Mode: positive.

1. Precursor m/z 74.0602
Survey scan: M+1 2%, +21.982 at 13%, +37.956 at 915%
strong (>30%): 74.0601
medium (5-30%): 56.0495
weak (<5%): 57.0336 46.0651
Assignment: C3H8NO+; most likely C3H7NO as [M+H]+. No structure assigned. (p = 0.88). Elutes at 4.3 min. Energy setting: 30.
Possible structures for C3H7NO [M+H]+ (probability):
Aminoacetone, CC(=O)CN: 24%
Propanamide, CCC(N)=O: 9%
2-aminoprop-2-en-1-ol, C=C(N)CO: 3%
none of these: 64%
Assigned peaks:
74.0601 C3H8NO+ precursor
57.0336 C3H5O+
56.0495 C3H6N+
46.0651 C2H8N+

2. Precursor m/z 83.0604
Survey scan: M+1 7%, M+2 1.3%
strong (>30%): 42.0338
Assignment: Ion formula C4H7N2+; adduct and structure open. (p = 0.99). Elutes at 4.3 min. Energy setting: 30.
Assigned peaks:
42.0338 C2H4N+

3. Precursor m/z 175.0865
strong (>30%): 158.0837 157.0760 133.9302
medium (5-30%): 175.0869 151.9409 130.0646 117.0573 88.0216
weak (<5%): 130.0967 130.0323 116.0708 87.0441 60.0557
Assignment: C10H11N2O+; most likely C10H10N2O as [M+H]+. No structure assigned. (p = 0.85) The spectrum may be mixed. Elutes at 4.3 min. Energy setting: 30.
Possible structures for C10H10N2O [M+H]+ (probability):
(NE)-N-[2-(1H-indol-3-yl)ethylidene]hydroxylamine, ON=CCc1c[nH]c2ccccc12: 6%
2,4-dimethyl-3-oxidoquinazolin-3-ium, Cc1nc2ccccc2c(C)[n+]1[O-]: 4%
Cc1cc(N)c2ccccc2[n+]1[O-] (in silico): 3%
2,4-dimethyl-1-oxidoquinazolin-1-ium, Cc1nc(C)[n+]([O-])c2ccccc12: 3%
none of these: 84%
Assigned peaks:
175.0869 C10H11N2O+ precursor
158.0837 C10H10N2+•
157.0760 C10H9N2+
130.0646 C9H8N+

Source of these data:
Organism or sample type: Lacticaseibacillus casei
MS platform: Thermo Orbitrap Exploris 120
Dose: 1.5 mM
Genotype: wild type
Time: 2 hours
Medium: MRS
Treatment: hydrogen peroxide oxidative stress
Method: positive ion mode, reversed phase
Material: bacterial cells
Dataset: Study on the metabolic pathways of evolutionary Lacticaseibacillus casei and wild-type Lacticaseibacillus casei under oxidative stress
